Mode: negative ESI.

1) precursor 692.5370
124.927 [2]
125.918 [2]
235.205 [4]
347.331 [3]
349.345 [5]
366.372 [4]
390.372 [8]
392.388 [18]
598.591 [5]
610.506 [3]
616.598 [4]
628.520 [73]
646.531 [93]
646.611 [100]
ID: Reads as inorganic or metal-containing ion. A better scan would help confirm this. Estimated probability 0.78. The spectrum may be mixed. Retention time: 602 s. CE 35.

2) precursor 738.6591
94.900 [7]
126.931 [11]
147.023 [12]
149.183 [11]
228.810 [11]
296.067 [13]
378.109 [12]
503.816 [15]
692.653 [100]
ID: Best ion formula, uncertain: C45H88NO6-. Estimated probability 0.69. Retention time: 604 s. CE 35.

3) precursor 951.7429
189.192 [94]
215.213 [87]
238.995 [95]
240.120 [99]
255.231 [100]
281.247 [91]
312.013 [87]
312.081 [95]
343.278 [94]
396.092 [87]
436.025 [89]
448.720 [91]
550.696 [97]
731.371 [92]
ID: Best ion formula, uncertain: C63H99O6-. Retention time: 606 s. CE 35.

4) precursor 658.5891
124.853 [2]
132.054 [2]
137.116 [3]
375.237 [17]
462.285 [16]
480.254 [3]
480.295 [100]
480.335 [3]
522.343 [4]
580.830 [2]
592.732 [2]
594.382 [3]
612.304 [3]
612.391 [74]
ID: Best ion formula, uncertain: C40H81ClNO3-. This ion alone may not settle the call. Much of the strong signal is not assigned to this ion. The spectrum may be mixed. Retention time: 609 s. CE 35.

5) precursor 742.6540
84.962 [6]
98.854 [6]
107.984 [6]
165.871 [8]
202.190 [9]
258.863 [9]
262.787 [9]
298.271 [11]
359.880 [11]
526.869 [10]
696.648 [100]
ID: Best ion formula, uncertain: C44H88NO7-. Estimated probability 0.75. Retention time: 609 s. CE 35.

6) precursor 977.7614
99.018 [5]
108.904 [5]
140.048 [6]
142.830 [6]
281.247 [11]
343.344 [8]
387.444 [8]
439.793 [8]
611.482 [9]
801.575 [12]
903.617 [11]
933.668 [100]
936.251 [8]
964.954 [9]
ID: Best ion formula, uncertain: C65H101O6-. A better scan would help confirm this. Much of the strong signal is not assigned to this ion. Retention time: 610 s. CE 35.

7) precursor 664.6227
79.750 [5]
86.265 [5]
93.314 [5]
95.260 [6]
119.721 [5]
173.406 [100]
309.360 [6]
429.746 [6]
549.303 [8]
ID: Best ion formula, uncertain: C42H82NO4-. This ion alone may not settle the call. Much of the strong signal is not assigned to this ion. Retention time: 612 s. CE 35.

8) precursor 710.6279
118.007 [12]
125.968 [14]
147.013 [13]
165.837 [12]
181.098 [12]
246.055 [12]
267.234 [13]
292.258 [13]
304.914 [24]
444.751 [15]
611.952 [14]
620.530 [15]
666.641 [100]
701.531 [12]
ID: The ion is C43H84NO6-. A better scan would help confirm this. Retention time: 612 s. CE 35.

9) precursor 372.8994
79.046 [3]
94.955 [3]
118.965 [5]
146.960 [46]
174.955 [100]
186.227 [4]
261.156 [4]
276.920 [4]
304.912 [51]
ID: Reads as inorganic or metal-containing ion. Estimated probability 0.80. Retention time: 615 s. CE 35.

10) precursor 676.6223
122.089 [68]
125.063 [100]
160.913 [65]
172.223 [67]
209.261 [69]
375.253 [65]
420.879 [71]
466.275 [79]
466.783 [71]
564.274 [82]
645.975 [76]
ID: Best ion formula, uncertain: C43H82NO4-. This ion alone may not settle the call. Much of the strong signal is not assigned to this ion. Retention time: 621 s. CE 35.

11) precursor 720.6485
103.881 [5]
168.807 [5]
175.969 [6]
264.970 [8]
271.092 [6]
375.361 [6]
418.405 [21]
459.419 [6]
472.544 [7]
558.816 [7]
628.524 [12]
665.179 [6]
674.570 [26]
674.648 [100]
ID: Fragment formulas: 674.648 C44H84NO3-, 459.419 C31H55O2-, 418.405 C28H52NO-, 375.361 C26H47O-. Likely the lipid Cer 44:2;O2 (C44H85NO3, [M+HCOO]-). Estimated probability 0.89. Retention time: 622 s. CE 35.

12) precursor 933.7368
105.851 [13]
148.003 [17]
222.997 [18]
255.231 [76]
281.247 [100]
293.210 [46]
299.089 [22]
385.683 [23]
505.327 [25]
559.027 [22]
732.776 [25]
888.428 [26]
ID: Best ion formula, uncertain: C56H101O10-. Retention time: 622 s. CE 35.

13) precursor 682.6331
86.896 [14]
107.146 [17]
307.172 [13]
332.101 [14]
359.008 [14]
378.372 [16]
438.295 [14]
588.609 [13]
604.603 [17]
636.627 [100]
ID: The ion is C42H84NO5-. A better scan would help confirm this. Estimated probability 0.95. Retention time: 624 s. CE 35.

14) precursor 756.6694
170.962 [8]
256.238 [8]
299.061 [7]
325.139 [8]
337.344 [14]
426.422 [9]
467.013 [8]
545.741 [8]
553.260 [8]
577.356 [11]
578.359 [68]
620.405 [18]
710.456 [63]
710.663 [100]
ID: Assigned ions: 710.663 C44H88NO5-, 337.344 C23H45O-. Best ion formula, uncertain: C45H90NO7-. Much of the strong signal is not assigned to this ion. The spectrum may be mixed. Retention time: 624 s. CE 35.

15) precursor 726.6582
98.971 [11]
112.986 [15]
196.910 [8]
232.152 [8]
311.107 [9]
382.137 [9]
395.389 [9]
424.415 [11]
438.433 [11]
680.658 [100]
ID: Assigned ions: 680.658 C43H86NO4-, 438.433 C28H56NO2-, 424.415 C27H54NO2-, 395.389 C26H51O2-. Likely the lipid Cer 43:0;O3 (C43H87NO4, [M+HCOO]-). Estimated probability 0.72. Retention time: 625 s. CE 35.

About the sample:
Organism or sample type: Homo sapiens
MS platform: Obitrap ID-X Tribrid
Clinical group: deceased body donor
Material: tibial bone
Time: 2-10 days (fresh, pre-placement)
Method: HILIC, negative ESI, metabolomics
Decomposition stage: Fresh
Project: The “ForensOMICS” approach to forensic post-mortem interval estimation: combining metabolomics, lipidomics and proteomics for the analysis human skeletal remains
